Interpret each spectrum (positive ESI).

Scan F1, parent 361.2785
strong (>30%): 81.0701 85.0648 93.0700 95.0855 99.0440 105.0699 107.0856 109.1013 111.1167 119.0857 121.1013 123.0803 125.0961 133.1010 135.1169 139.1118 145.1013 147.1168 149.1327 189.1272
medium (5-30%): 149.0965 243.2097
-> Tentative formulas, best first: C20H41O3S+ (100% of fragment height). Fragments with one fitting formula: 149.1327 C11H17+, 149.0965 C10H13O+, 147.1168 C11H15+, 145.1013 C11H13+, 139.1118 C9H15O+, 135.1169 C10H15+, 133.1010 C10H13+, 125.0961 C8H13O+, 123.0803 C8H11O+, 121.1013 C9H13+, 119.0857 C9H11+, 111.1167 C8H15+, 109.1013 C8H13+, 107.0856 C8H11+, 105.0699 C8H9+, 99.0440 C5H7O2+, 95.0855 C7H11+, 93.0700 C7H9+, 85.0648 C5H9O+, 81.0701 C6H9+. RT 5.4 min.

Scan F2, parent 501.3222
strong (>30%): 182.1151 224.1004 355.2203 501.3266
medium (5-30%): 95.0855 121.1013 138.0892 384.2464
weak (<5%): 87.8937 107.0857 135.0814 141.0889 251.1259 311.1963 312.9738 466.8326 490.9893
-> Fragments with one fitting formula: 121.1013 C9H13+, 107.0857 C8H11+, 95.0855 C7H11+. RT 5.5 min.

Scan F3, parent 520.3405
strong (>30%): 184.0735 [C5H15NO4P+]
medium (5-30%): 86.0966 [C5H12N+] 125.0000 [C2H6O4P+] 520.3443 [C26H51NO7P+ (precursor)]
-> Probably LPC 18:2, C26H50NO7P, as [M+H]+. RT 5.5 min.

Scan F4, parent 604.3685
strong (>30%): 97.1014 [C7H13+] 125.0963 [C8H13O+] 189.1124 [C9H17O4+] 227.1280 [C12H19O4+] 399.2383 [C21H35O7+]
medium (5-30%): 81.0701 [C6H9+] 83.0857 [C6H11+] 93.0699 [C7H9+] 107.0857 [C8H11+] 109.1012 [C8H13+] 135.0803 [C9H11O+] 143.1067 [C8H15O2+] 153.0911 [C9H13O2+] 171.1014 [C9H15O3+] 245.1407 381.2267 [C21H33O6+] 397.2224 [C21H33O7+] 415.2337 [C21H35O8+] 551.3176 569.3315 [C30H49O10+ (H2O + NH3 lost)]
weak (<5%): 155.1068 [C9H15O2+] 173.1180 [C9H17O3+]
-> Best ion formula, uncertain: C30H54NO11+. RT 5.5 min.

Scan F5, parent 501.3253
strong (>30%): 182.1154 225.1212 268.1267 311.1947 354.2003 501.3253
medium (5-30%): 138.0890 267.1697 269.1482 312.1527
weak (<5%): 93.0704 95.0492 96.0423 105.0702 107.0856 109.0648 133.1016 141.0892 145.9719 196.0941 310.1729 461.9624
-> Fragments with one fitting formula: 133.1016 C10H13+, 109.0648 C7H9O+, 105.0702 C8H9+, 95.0492 C6H7O+, 93.0704 C7H9+. RT 5.8 min.

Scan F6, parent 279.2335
strong (>30%): 81.0701 [C6H9+] 93.0700 [C7H9+] 95.0856 [C7H11+] 109.1014 [C8H13+] 279.2322 [C18H31O2+ (precursor)]
medium (5-30%): 79.0545 [C6H7+] 107.0856 [C8H11+] 109.0650 [C7H9O+] 111.1168 [C8H15+] 119.0856 [C9H11+] 121.1014 [C9H13+] 123.1167 [C9H15+] 131.0858 [C10H11+] 133.1012 [C10H13+] 135.0805 [C9H11O+] 135.1168 [C10H15+] 137.1327 [C10H17+] 145.1014 [C11H13+] 147.1168 [C11H15+] 149.0962 [C10H13O+] 149.1327 [C11H17+] 173.1326
-> Probably FA 18:3, C18H30O2, as [M+H]+. RT 5.8 min.

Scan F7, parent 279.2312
strong (>30%): 81.0701 [C6H9+] 95.0856 [C7H11+] 109.1014 [C8H13+] 279.2322 [C18H31O2+ (precursor)]
medium (5-30%): 79.0546 [C6H7+] 91.0542 [C7H7+] 93.0700 [C7H9+] 105.0698 [C8H9+] 107.0856 [C8H11+] 109.0653 [C7H9O+] 121.0651 [C8H9O+] 121.1015 [C9H13+] 123.1168 [C9H15+] 131.0856 [C10H11+] 135.0801 [C9H11O+] 135.1170 [C10H15+] 137.1325 [C10H17+] 145.1015 [C11H13+] 149.0962 [C10H13O+] 151.1116 [C10H15O+] 163.1119 [C11H15O+] 173.1326
-> Probably FA 18:3, C18H30O2, as [M+H]+. RT 5.9 min.

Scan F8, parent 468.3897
strong (>30%): 89.0599 133.0861
medium (5-30%): 85.1012 [C6H13+] 97.1012 [C7H13+] 177.1124 257.2484 [C16H33O2+] 283.1754 [C12H27O7+] 451.3638 [C24H51O7+ (NH3 lost)]
-> Ion C24H54NO7+, likely [M+NH4]+ of C24H50O7; structure open. RT 6.1 min.
Candidates for C24H50O7 [M+NH4]+, with the chance of each: Hexaethylene glycol monododecyl ether, CCCCCCCCCCCCOCCOCCOCCOCCOCCOCCO, p=38%; CCCCCCCCCCC(C)OCCOCCOCCOCCOCCOCCO (in silico), p=5%; none of these, p=57%

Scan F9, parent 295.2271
strong (>30%): 79.0545 [C6H7+] 81.0337 [C5H5O+] 81.0701 [C6H9+] 93.0700 [C7H9+] 95.0492 [C6H7O+] 107.0856 [C8H11+] 151.1119 [C10H15O+] 277.2165 [C18H29O2+ (H2O lost)]
medium (5-30%): 83.0494 [C5H7O+] 91.0543 [C7H7+] 95.0856 [C7H11+] 105.0700 [C8H9+] 109.0649 [C7H9O+] 109.1013 [C8H13+] 119.0857 [C9H11+] 121.1013 [C9H13+] 125.0963 [C8H13O+] 133.1012 [C10H13+] 135.1168 [C10H15+] 147.1169 [C11H15+] 149.1327 [C11H17+] 161.1327 [C12H17+]
-> Ion C18H31O3+, likely [M+H]+ of C18H30O3; structure open. RT 6.2 min.

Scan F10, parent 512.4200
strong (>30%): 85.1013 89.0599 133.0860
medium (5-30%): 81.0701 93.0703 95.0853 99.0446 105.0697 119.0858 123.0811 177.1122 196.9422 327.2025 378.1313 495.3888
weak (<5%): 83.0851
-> Fragments with one fitting formula: 133.0860 C6H13O3+, 123.0811 C8H11O+, 119.0858 C9H11+, 105.0697 C8H9+, 99.0446 C5H7O2+, 95.0853 C7H11+, 93.0703 C7H9+, 89.0599 C4H9O2+, 85.1013 C6H13+, 81.0701 C6H9+. Commonly read as 133.0860 (polyethylene glycol unit), 89.0599 (polyethylene glycol unit), though other structures fit. RT 6.2 min.

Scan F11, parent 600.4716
strong (>30%): 89.0598 [C4H9O2+] 133.0860 [C6H13O3+]
medium (5-30%): 85.1012 [C6H13+] 87.0446 [C4H7O2+] 99.1171 [C7H15+] 177.1122 [C8H17O4+] 415.2533 [C18H39O10+] 583.4395 [C30H63O10+ (NH3 lost)]
weak (<5%): 117.0916 [C6H13O2+]
-> Best ion formula, uncertain: C30H66NO10+. This scan alone may not settle the call. RT 6.2 min.
Candidates for C30H62O10 [M+NH4]+, with the chance of each: CCCCCCCCCCOCC(C)OCC(C)OCCOCCOCCOCCOCCOCCOCCO, p=32%; none of these, p=68%

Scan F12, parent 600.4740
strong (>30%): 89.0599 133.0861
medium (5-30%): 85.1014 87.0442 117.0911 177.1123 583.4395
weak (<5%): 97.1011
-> Fragments with one fitting formula: 133.0861 C6H13O3+, 117.0911 C6H13O2+, 89.0599 C4H9O2+, 87.0442 C4H7O2+, 85.1014 C6H13+. Commonly read as 133.0861 (polyethylene glycol unit), 89.0599 (polyethylene glycol unit), though other structures fit. RT 6.2 min.

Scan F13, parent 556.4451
strong (>30%): 89.0599 [C4H9O2+] 115.1118 [C7H15O+] 117.0911 [C6H13O2+] 133.0860 [C6H13O3+] 173.1538 [C10H21O2+]
medium (5-30%): 81.0698 [C6H9+] 85.1013 [C6H13+] 87.0441 [C4H7O2+] 91.9013 93.0698 [C7H9+] 97.1010 [C7H13+] 101.0962 [C6H13O+] 109.0646 [C7H9O+] 111.1170 [C8H15+] 113.1322 [C8H17+] 175.1329 [C9H19O3+] 177.1114 [C8H17O4+] 221.1380 [C10H21O5+] 231.1947 [C13H27O3+] 257.2487 [C16H33O2+] 371.2268 [C16H35O9+] 539.4194
-> [M+NH4]+ of C28H58O9; a weak lead is Octaethylene glycol monododecyl ether, CCCCCCCCCCCCOCCOCCOCCOCCOCCOCCOCCOCCO or something close to it. This scan alone may not settle the call. RT 6.3 min.
Candidates for C28H58O9 [M+NH4]+, with the chance of each: Octaethylene glycol monododecyl ether, CCCCCCCCCCCCOCCOCCOCCOCCOCCOCCOCCOCCO, p=58%; none of these, p=42%

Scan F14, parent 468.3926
strong (>30%): 89.0598 133.0859
medium (5-30%): 85.1014 [C6H13+] 87.0442 [C4H7O2+] 97.1011 [C7H13+] 103.0389 [C4H7O3+] 111.1170 [C8H15+] 177.1124 283.1750 [C12H27O7+] 451.3625 [C24H51O7+ (NH3 lost)]
weak (<5%): 257.2479 [C16H33O2+]
-> Ion C24H54NO7+, likely [M+NH4]+ of C24H50O7; structure open. Likely class: Organooxygen compounds. RT 6.3 min.
Candidates for C24H50O7 [M+NH4]+, with the chance of each: Hexaethylene glycol monododecyl ether, CCCCCCCCCCCCOCCOCCOCCOCCOCCOCCO, p=38%; CCCCCCCCCCC(C)OCCOCCOCCOCCOCCOCCO (in silico), p=5%; none of these, p=57%

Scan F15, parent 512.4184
strong (>30%): 89.0598 [C4H9O2+] 133.0861 [C6H13O3+]
medium (5-30%): 85.1014 [C6H13+] 117.0907 [C6H13O2+] 177.1122 [C8H17O4+] 327.1994 495.3911 [C26H55O8+ (NH3 lost)]
weak (<5%): 87.0442 [C4H7O2+] 99.1167 [C7H15+]
-> [M+NH4]+ of C26H54O8; a weak lead is Dodecylheptaglycol, CCCCCCCCCCCCOCCOCCOCCOCCOCCOCCOCCO or something close to it. Likely class: Organooxygen compounds. RT 6.3 min.
Candidates for C26H54O8 [M+NH4]+, with the chance of each: Dodecylheptaglycol, CCCCCCCCCCCCOCCOCCOCCOCCOCCOCCOCCO, p=70%; none of these, p=30%

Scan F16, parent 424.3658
strong (>30%): 89.0599 133.0860 239.1493 [C10H23O6+] 407.3370 [C22H47O6+ (NH3 lost)]
medium (5-30%): 83.0856 [C6H11+] 85.1014 [C6H13+] 99.1167 [C7H15+] 177.1123
weak (<5%): 195.1236 [C8H19O5+] 257.2469
-> [M+NH4]+ of C22H46O6; probably Laureth-5, CCCCCCCCCCCCOCCOCCOCCOCCOCCO or a near isomer. RT 6.3 min.
Candidates for C22H46O6 [M+NH4]+, with the chance of each: Laureth-5, CCCCCCCCCCCCOCCOCCOCCOCCOCCO, p=82%; none of these, p=18%

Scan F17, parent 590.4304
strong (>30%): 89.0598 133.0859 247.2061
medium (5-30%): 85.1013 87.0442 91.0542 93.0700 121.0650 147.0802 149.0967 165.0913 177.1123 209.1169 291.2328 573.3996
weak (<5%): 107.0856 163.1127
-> Fragments with one fitting formula: 165.0913 C10H13O2+, 149.0967 C10H13O+, 133.0859 C6H13O3+, 121.0650 C8H9O+, 93.0700 C7H9+, 91.0542 C7H7+, 89.0598 C4H9O2+, 87.0442 C4H7O2+, 85.1013 C6H13+. Commonly read as 133.0859 (polyethylene glycol unit), 89.0598 (polyethylene glycol unit), though other structures fit. RT 6.3 min.

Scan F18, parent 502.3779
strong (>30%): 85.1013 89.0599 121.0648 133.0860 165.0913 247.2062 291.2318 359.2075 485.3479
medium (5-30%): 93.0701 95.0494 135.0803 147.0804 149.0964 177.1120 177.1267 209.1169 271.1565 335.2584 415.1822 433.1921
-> Fragments with one fitting formula: 165.0913 C10H13O2+, 149.0964 C10H13O+, 135.0803 C9H11O+, 133.0860 C6H13O3+, 121.0648 C8H9O+, 95.0494 C6H7O+, 93.0701 C7H9+, 89.0599 C4H9O2+, 85.1013 C6H13+. Commonly read as 133.0860 (polyethylene glycol unit), 89.0599 (polyethylene glycol unit), though other structures fit. RT 6.4 min.

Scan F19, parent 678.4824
strong (>30%): 89.0598 [C4H9O2+] 133.0860 [C6H13O3+]
medium (5-30%): 85.1013 [C6H13+] 87.0443 [C4H7O2+] 91.0542 [C7H7+] 95.0854 [C7H11+] 107.0857 [C8H11+] 121.0650 [C8H9O+] 135.0811 [C9H11O+] 147.0807 [C10H11O+] 149.0971 [C10H13O+] 165.0909 [C10H13O2+] 177.1137 184.0737 [C9H12O4+•] 247.2055 [C17H27O+] 291.2321 [C19H31O2+] 447.8878
-> [M+NH4]+ of C35H64O11; a weak lead is CCCCCCCCCc1ccc(OCCOCCOCCOCCOCCOCCOCCOCCOCCOCCO)cc1 or something close to it. RT 6.4 min.
Candidates for C35H64O11 [M+NH4]+, with the chance of each: CCCCCCCCCc1ccc(OCCOCCOCCOCCOCCOCCOCCOCCOCCOCCO)cc1, p=17%; CCCCCCC(C)(C)c1ccc(OCCOCCOCCOCCOCCOCCOCCOCCOCCOCCO)cc1, p=14%; CC(C)CC(C)CC(C)c1ccc(OCCOCCOCCOCCOCCOCCOCCOCCOCCOCCO)cc1, p=6%; none of these, p=63%

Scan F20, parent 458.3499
strong (>30%): 89.0599 121.0649 [C8H9O+] 133.0859 165.0912 [C10H13O2+] 315.1805 [C16H27O6+]
medium (5-30%): 85.1013 [C6H13+] 93.0700 [C7H9+] 95.0491 [C6H7O+] 147.0807 [C10H11O+] 149.0963 [C10H13O+] 177.1121 209.1173 [C12H17O3+] 247.2062 [C17H27O+] 291.2324 441.3214 [C25H45O6+ (NH3 lost)]
weak (<5%): 119.0865 [C9H11+] 135.0804 [C9H11O+] 139.0756 [C8H11O2+] 301.1606 375.0784
-> [M+NH4]+ of C25H44O6; a weak lead is CCCCCCCCCc1ccc(OCCOCCOCCOCCOCCO)cc1 or something close to it. Likely class: Benzene and substituted derivatives. RT 6.4 min.
Candidates for C25H44O6 [M+NH4]+, with the chance of each: CCCCCCC(C)(C)c1ccc(OCCOCCOCCOCCOCCO)cc1, p=28%; CCCCCCCCCc1ccc(OCCOCCOCCOCCOCCO)cc1, p=14%; none of these, p=58%

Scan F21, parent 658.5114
strong (>30%): 89.0598 [C4H9O2+] 133.0859 [C6H13O3+]
medium (5-30%): 85.1013 [C6H13+] 87.0442 [C4H7O2+] 117.0910 [C6H13O2+] 177.1120 [C8H17O4+] 641.4841 [C33H69O11+ (NH3 lost)] 658.5106 [C33H72NO11+ (precursor)]
weak (<5%): 83.0855 [C6H11+] 111.1170 [C8H15+] 459.2809 [C20H43O11+]
-> [M+NH4]+ of C33H68O11; a weak lead is C13-Alcohol-10-ethoxylate, CCCCCCCCCCCCCOCCOCCOCCOCCOCCOCCOCCOCCOCCOCCO or something close to it. RT 6.4 min.
Candidates for C33H68O11 [M+NH4]+, with the chance of each: C13-Alcohol-10-ethoxylate, CCCCCCCCCCCCCOCCOCCOCCOCCOCCOCCOCCOCCOCCOCCO, p=41%; CC(C)CCCCCCCCCCOCCOCCOCCOCCOCCOCCOCCOCCOCCOCCO, p=5%; none of these, p=54%

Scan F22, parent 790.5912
strong (>30%): 89.0598 [C4H9O2+] 133.0859 [C6H13O3+]
medium (5-30%): 85.1013 [C6H13+] 87.0442 [C4H7O2+] 117.0911 [C6H13O2+] 177.1123 [C8H17O4+] 790.5867 [C39H84NO14+ (precursor)]
weak (<5%): 131.0704 [C6H11O3+] 315.2892 [C19H39O3+]
-> Ion C39H84NO14+, likely [M+NH4]+ of C39H80O14; structure open. RT 6.5 min.
Candidates for C39H80O14 [M+NH4]+, with the chance of each: CCCCCCCCCCCCCOCCOCCOCCOCCOCCOCCOCCOCCOCCOCCOCCOCCOCCO, p=45%; CC(C)CCCCCCCCCCOCCOCCOCCOCCOCCOCCOCCOCCOCCOCCOCCOCCOCCO, p=5%; none of these, p=50%

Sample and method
Species named by the depositors: Homo sapiens
Acquired on: Q Exactive
This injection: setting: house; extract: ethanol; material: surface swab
Study: Homechem LCMS data
Keywords: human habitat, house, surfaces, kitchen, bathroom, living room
